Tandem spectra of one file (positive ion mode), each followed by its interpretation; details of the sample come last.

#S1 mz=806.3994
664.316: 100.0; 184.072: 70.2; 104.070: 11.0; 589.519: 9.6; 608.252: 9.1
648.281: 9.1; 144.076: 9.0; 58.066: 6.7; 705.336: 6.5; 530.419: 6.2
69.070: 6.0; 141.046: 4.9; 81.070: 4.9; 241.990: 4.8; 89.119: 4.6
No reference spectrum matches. No formula scored well. Small ions: 144.076 C5H10N3O2+, 104.070 C4H10NO2+, 69.070 C5H9+, 58.066 C3H8N+. Eluted at 1394 s.

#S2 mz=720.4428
104.071: 100.0 [C4H10NO2+]; 184.073: 75.8 [C5H15NO4P+]; 58.066: 52.0 [C3H8N+]; 519.402: 23.4 [C32H55O5+]; 185.076: 19.2
95.086: 11.2 [C7H11+]; 56.050: 11.1 [C3H6N+]; 257.174: 10.9 [C14H25O4+]; 186.077: 10.2; 81.070: 7.9 [C6H9+]
67.055: 7.2 [C5H7+]; 339.289: 6.4 [C21H39O3+]; 135.116: 6.3 [C10H15+]; 109.101: 5.5 [C8H13+]; 121.101: 4.8 [C9H13+]
97.065: 4.6 [C6H9O+]; 147.116: 4.2 [C11H15+]; 79.055: 4.2 [C6H7+]; 495.263: 4.2; 145.101: 4.2 [C11H13+]
83.086: 3.9; 69.070: 3.7
Ion formula probably C36H67NO11P+. Eluted at 1396 s.

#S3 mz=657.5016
115.086: 100.0 [C5H11N2O+]; 605.486: 67.7; 323.232: 47.2 [C18H31N2O3+]; 70.065: 25.9 [C4H8N+]; 341.242: 20.8 [C18H33N2O4+]
405.348: 18.9 [C25H45N2O2+]; 131.081: 13.1 [C5H11N2O2+]; 423.357: 11.6 [C25H47N2O3+]; 623.493: 8.6; 305.222: 8.1 [C18H29N2O2+]
145.061: 4.5 [C5H9N2O3+]; 252.194: 4.5; 116.070: 4.3 [C5H10NO2+]; 278.210: 4.1 [C17H28NO2+]; 406.330: 3.9
387.336: 3.8; 397.340: 3.6; 291.267: 3.5; 313.248: 3.2; 324.216: 3.1
133.097: 2.7; 95.086: 2.5
Ion formula probably C36H69N2O8+. Likely class: Carboxylic acids and derivatives. Eluted at 1397 s.

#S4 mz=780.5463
625.514: 100.0; 603.533: 90.2; 184.072: 87.0; 120.966: 58.2; 118.122: 48.1 [C6H16NO+]
104.107: 30.9 [C5H14NO+]; 95.085: 20.5 [C7H11+]; 83.086: 9.0 [C6H11+]; 86.097: 8.1 [C5H12N+]; 69.070: 8.0 [C5H9+]
109.101: 7.6 [C8H13+]; 178.023: 6.5 [C3H10NNaO4P+]; 81.070: 5.8 [C6H9+]; 247.241: 5.8 [C18H31+]; 723.477: 5.7
441.239: 5.6 [C23H38O6P+]; 55.054: 5.4 [C4H7+]; 97.101: 5.0 [C7H13+]; 67.885: 4.9; 445.403: 4.9 [C30H53O2+]
603.459: 4.9; 137.847: 4.8
Likely formula C42H80NO8P ([M+Na]+, ion C42H80NNaO8P+). Likely class: Glycerophospholipids. Eluted at 1408 s.
Structure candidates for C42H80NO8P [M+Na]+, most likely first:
  PE-NMe(18:1(11Z)/18:1(9Z)), CCCCCCC=CCCCCCCCCCC(=O)OCC(COP(=O)(O)OCCNC)OC(=O)CCCCCCCC=CCCCCCCCC: 0.15
  PE-NMe(16:0/20:2(11Z,14Z)), CCCCCC=CCC=CCCCCCCCCCC(=O)OC(COC(=O)CCCCCCCCCCCCCCC)COP(=O)(O)OCCNC: 0.04
  PE-NMe(20:2(11Z,14Z)/16:0), CCCCCC=CCC=CCCCCCCCCCC(=O)OCC(COP(=O)(O)OCCNC)OC(=O)CCCCCCCCCCCCCCC: 0.04
  not listed: 0.77

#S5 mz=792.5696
104.071: 100.0 [C4H10NO2+]; 591.532: 59.7 [C38H71O4+]; 130.159: 20.2 [C8H20N+]; 95.086: 17.7 [C7H11+]; 81.070: 13.0 [C6H9+]
56.050: 11.7 [C3H6N+]; 57.070: 11.0 [C4H9+]; 83.086: 10.8 [C6H11+]; 71.086: 10.5 [C5H11+]; 109.101: 9.4 [C8H13+]
97.101: 8.8 [C7H13+]; 69.070: 8.0 [C5H9+]; 85.101: 6.9 [C6H13+]; 85.076: 6.5; 128.118: 6.3
67.055: 5.9 [C5H7+]; 123.117: 5.6 [C9H15+]; 239.236: 4.7 [C16H31O+]; 184.073: 4.7 [C5H15NO4P+]; 168.078: 4.6 [C5H15NO3P+]
121.101: 4.6 [C9H13+]; 130.097: 3.7
Ion formula probably C42H83NO10P+. Eluted at 1409 s.

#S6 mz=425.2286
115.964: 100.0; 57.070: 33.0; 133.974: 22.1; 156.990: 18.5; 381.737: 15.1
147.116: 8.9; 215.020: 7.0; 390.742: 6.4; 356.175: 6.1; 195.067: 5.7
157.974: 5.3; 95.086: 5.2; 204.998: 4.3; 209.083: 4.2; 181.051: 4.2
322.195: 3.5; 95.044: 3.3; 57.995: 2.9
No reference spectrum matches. No formula scored well. Small ions: 147.116 C11H15+, 95.086 C7H11+, 57.070 C4H9+. Eluted at 1411 s.

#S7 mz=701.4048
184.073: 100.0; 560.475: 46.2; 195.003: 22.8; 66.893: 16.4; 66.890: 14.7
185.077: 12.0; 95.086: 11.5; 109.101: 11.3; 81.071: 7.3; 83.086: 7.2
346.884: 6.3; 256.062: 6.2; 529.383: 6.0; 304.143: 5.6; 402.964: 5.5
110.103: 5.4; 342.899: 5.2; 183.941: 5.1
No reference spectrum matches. No formula scored well. Small ions: 109.101 C8H13+, 95.086 C7H11+, 83.086 C6H11+. Eluted at 1414 s.

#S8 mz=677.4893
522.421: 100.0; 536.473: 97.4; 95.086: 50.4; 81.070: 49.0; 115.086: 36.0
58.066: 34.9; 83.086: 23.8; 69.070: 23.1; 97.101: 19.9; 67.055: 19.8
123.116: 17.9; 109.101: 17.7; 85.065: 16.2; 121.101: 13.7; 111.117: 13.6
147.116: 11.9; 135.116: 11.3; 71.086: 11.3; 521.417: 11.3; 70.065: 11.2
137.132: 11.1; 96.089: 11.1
Ion formula probably C36H71NO8P+. The selected precursor is its M+1 isotope peak. Eluted at 1417 s.

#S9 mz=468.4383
368.351: 100.0 [C23H46NO2+]; 468.439: 58.8 [C29H58NO3+ (precursor)]; 311.292: 27.5; 328.319: 19.9; 62.060: 12.6 [C2H8NO+]
85.065: 5.9 [C5H9O+]; 117.959: 5.8; 95.085: 4.6 [C7H11+]; 123.116: 4.6 [C9H15+]
[M+H]+ of C29H57NO3; a weak lead is CCCCCCCCCCCCCCCCCC(=O)OCCN1C(C)(C)CC(O)CC1(C)C or something close to it. Eluted at 1419 s.
Structure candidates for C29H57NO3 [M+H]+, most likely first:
  CCCCCCCCCCCCCCCCCC(=O)OCCN1C(C)(C)CC(O)CC1(C)C: 0.70
  not listed: 0.30

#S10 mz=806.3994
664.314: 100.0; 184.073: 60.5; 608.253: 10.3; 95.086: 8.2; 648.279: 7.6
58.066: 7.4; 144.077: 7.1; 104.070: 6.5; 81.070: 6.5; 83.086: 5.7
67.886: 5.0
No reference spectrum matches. No formula scored well. Small ions: 104.070 C4H10NO2+, 95.086 C7H11+, 83.086 C6H11+, 81.070 C6H9+, 58.066 C3H8N+. Eluted at 1468 s.

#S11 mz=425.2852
425.286: 100.0 [C22H42NaO6+ (precursor)]; 57.071: 17.3 [C4H9+]; 147.116: 13.0 [C11H15+]; 381.738: 11.7; 390.744: 5.5
382.237: 5.0; 393.245: 3.5; 391.244: 1.8; 363.727: 1.4; 161.132: 1.3 [C12H17+]
393.747: 0.9; 369.925: 0.8
[M+Na]+ of C22H42O6; best candidate, uncertain: Triethylene glycol bis(2-ethylhexanoate), CCCCC(CC)C(=O)OCCOCCOCCOC(=O)C(CC)CCCC. Another ion of the same compound would help confirm this. Eluted at 1472 s.

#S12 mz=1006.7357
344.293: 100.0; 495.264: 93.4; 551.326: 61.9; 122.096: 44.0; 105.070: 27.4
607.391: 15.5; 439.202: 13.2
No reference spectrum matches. No formula scored well. Small ions: 122.096 C8H12N+, 105.070 C8H9+. Eluted at 1474 s.

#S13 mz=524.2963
383.240: 100.0; 383.279: 86.8 [C22H39O5+]; 109.101: 74.7 [C8H13+]; 85.029: 40.6 [C4H5O2+]; 173.116: 33.7 [C9H17O3+]
95.086: 25.9 [C7H11+]; 155.106: 20.3 [C9H15O2+]; 67.055: 20.1 [C5H7+]; 81.070: 19.2 [C6H9+]; 57.070: 15.6 [C4H9+]
97.101: 13.8 [C7H13+]; 69.070: 13.6 [C5H9+]; 71.086: 13.5 [C5H11+]; 83.086: 12.3 [C6H11+]; 352.147: 10.6
137.095: 7.4 [C9H13O+]; 229.142: 6.1; 123.116: 5.4 [C9H15+]; 184.072: 5.2; 180.138: 5.1 [C11H18NO+]
89.060: 5.0 [C4H9O2+]; 133.085: 5.0 [C6H13O3+]
Ion formula probably C24H47NO9P+. A better scan would help confirm this. Eluted at 1478 s.

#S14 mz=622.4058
184.073: 100.0 [C5H15NO4P+]; 481.388: 46.8 [C29H53O5+]; 336.239: 35.7; 335.241: 31.1 [C17H35O6+]; 354.248: 20.9
109.101: 14.5 [C8H13+]; 95.086: 14.2 [C7H11+]; 586.471: 13.6; 83.086: 12.9 [C6H11+]; 353.253: 12.1
81.070: 12.0 [C6H9+]; 334.238: 10.9 [C20H32NO3+]; 124.006: 10.8; 67.054: 9.2 [C5H7+]; 97.101: 8.2 [C7H13+]
71.086: 5.6 [C5H11+]; 180.138: 4.5 [C11H18NO+]; 111.117: 4.2 [C8H15+]; 69.070: 4.1 [C5H9+]; 147.117: 4.1 [C11H15+]
145.060: 3.8; 352.154: 3.4
Composition C31H61NO9P+; not identified further. Likely class: Glycerophospholipids. A better scan would help confirm this. Eluted at 1484 s.

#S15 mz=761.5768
184.073: 100.0 [C5H15NO4P+]; 606.542: 29.0; 58.066: 14.1 [C3H8N+]; 185.076: 13.4; 95.085: 13.1 [C7H11+]
81.070: 11.5 [C6H9+]; 83.086: 10.5 [C6H11+]; 69.070: 9.6 [C5H9+]; 109.101: 9.3 [C8H13+]; 97.101: 8.0 [C7H13+]
605.541: 7.5; 121.101: 6.6 [C9H13+]; 604.537: 6.3; 67.055: 6.0 [C5H7+]; 589.514: 5.8
266.255: 5.2; 96.089: 5.1; 86.097: 4.9 [C5H12N+]; 99.092: 4.7 [C5H11N2+]; 135.117: 4.1 [C10H15+]
57.071: 3.9; 55.055: 3.8
Ion formula probably C41H82N2O8P+. Eluted at 1487 s.

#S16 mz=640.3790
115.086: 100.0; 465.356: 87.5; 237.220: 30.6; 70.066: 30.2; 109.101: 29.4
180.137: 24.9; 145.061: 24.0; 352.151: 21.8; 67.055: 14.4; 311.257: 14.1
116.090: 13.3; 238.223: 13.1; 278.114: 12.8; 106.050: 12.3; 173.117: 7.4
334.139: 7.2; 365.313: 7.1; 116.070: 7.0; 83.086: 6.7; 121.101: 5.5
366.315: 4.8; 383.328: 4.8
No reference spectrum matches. No formula scored well. Small ions: 145.061 C5H9N2O3+, 121.101 C9H13+, 116.070 C5H10NO2+, 115.086 C5H11N2O+, 109.101 C8H13+, 106.050 C3H8NO3+, 83.086 C6H11+, 70.066 C4H8N+, 67.055 C5H7+. Eluted at 1491 s.

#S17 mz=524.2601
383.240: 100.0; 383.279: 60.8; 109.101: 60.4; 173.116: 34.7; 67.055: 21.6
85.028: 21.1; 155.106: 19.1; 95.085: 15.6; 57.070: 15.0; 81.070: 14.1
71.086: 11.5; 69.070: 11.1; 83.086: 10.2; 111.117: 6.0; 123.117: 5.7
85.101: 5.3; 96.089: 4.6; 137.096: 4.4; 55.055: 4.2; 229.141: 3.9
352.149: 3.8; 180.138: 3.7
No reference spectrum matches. Ranked ion formulas (unconfirmed): C28H39NNaO7+ (97% of fragment height). Small ions: 123.117 C9H15+, 111.117 C8H15+, 109.101 C8H13+, 95.085 C7H11+, 85.101 C6H13+, 85.028 C4H5O2+, 83.086 C6H11+, 81.070 C6H9+, 71.086 C5H11+, 69.070 C5H9+, 67.055 C5H7+, 57.070 C4H9+. Eluted at 1492 s.

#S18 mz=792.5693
104.070: 100.0 [C4H10NO2+]; 591.532: 60.2 [C38H71O4+]; 130.158: 30.5 [C8H20N+]; 95.086: 18.0 [C7H11+]; 56.050: 12.5 [C3H6N+]
83.086: 11.8 [C6H11+]; 71.086: 11.6 [C5H11+]; 81.070: 11.6 [C6H9+]; 109.101: 11.6 [C8H13+]; 57.070: 9.1 [C4H9+]
168.078: 9.0 [C5H15NO3P+]; 69.070: 8.0 [C5H9+]; 85.102: 8.0 [C6H13+]; 97.101: 7.7 [C7H13+]; 128.118: 6.9
85.076: 6.8; 67.055: 6.3 [C5H7+]; 123.116: 5.9 [C9H15+]; 130.097: 5.7; 184.072: 5.7 [C5H15NO4P+]
239.237: 4.6 [C16H31O+]; 55.055: 4.1 [C4H7+]
Ion formula probably C42H83NO10P+. Eluted at 1492 s.

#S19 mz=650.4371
495.403: 100.0 [C30H55O5+]; 184.073: 91.1 [C5H15NO4P+]; 81.070: 30.7 [C6H9+]; 58.066: 29.5 [C3H8N+]; 95.086: 27.8 [C7H11+]
509.455: 18.5 [C32H61O4+]; 71.086: 16.2 [C5H11+]; 57.071: 14.9 [C4H9+]; 85.065: 13.4 [C5H9O+]; 563.446: 12.0
109.101: 11.9 [C8H13+]; 83.086: 11.4 [C6H11+]; 165.126: 10.8 [C11H17O+]; 69.070: 10.8 [C5H9+]; 67.055: 10.5 [C5H7+]
147.116: 9.7 [C11H15+]; 85.101: 9.3 [C6H13+]; 71.050: 8.7 [C4H7O+]; 123.117: 4.7 [C9H15+]; 185.076: 4.3
137.132: 4.3 [C10H17+]; 239.236: 4.2 [C16H31O+]
[M+H]+ of C33H64NO9P; a weak lead is CCCCCCCCCCCCCCCC(=O)OC(COC(=O)CCCCC)COP(=O)(O)OCCNC(=O)CCCCC or something close to it. Eluted at 1496 s.

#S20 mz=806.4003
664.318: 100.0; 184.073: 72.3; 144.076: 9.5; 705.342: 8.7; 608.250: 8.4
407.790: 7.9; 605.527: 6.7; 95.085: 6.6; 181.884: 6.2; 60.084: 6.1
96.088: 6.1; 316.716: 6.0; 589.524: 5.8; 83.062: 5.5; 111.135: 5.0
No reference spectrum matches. No formula scored well. Small ions: 144.076 C5H10N3O2+, 95.085 C7H11+. Eluted at 1502 s.

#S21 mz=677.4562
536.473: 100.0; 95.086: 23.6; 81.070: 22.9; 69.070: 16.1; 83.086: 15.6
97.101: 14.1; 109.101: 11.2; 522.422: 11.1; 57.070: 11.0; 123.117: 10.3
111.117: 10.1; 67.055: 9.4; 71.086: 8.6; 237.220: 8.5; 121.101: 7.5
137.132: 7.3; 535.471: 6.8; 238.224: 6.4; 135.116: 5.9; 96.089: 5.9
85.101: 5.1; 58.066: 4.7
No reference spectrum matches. No formula scored well. Small ions: 137.132 C10H17+, 135.116 C10H15+, 123.117 C9H15+, 121.101 C9H13+, 111.117 C8H15+, 109.101 C8H13+, 97.101 C7H13+, 95.086 C7H11+, 85.101 C6H13+, 83.086 C6H11+, 81.070 C6H9+, 71.086 C5H11+, 69.070 C5H9+, 67.055 C5H7+, 57.070 C4H9+. Eluted at 1515 s.

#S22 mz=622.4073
184.073: 100.0 [C5H15NO4P+]; 481.389: 47.2 [C29H53O5+]; 336.239: 37.3 [C16H34NO6+]; 335.242: 20.6 [C17H35O6+]; 354.249: 18.1
95.086: 17.9 [C7H11+]; 81.070: 17.2 [C6H9+]; 334.239: 14.9; 109.101: 14.5 [C8H13+]; 353.254: 10.1
124.006: 9.9; 123.117: 9.5 [C9H15+]; 83.086: 9.5 [C6H11+]; 586.470: 8.8; 180.138: 5.5 [C11H18NO+]
57.070: 5.5 [C4H9+]; 147.116: 5.4 [C11H15+]; 97.101: 5.1 [C7H13+]; 165.127: 4.9 [C11H17O+]; 67.054: 4.8 [C5H7+]
85.065: 4.5 [C5H9O+]; 69.070: 4.4 [C5H9+]
Ion formula probably C31H61NO9P+. A better scan would help confirm this. Eluted at 1520 s.

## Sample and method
Sample origin: Lutibacter oceani
Instrument: Q Exactive Plus
Preparation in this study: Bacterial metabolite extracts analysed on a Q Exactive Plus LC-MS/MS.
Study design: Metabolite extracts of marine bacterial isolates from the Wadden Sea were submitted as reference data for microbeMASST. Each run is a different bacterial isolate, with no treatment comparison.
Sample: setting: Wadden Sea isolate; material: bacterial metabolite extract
Project: microbeMASST submission MPI Bremen
Repository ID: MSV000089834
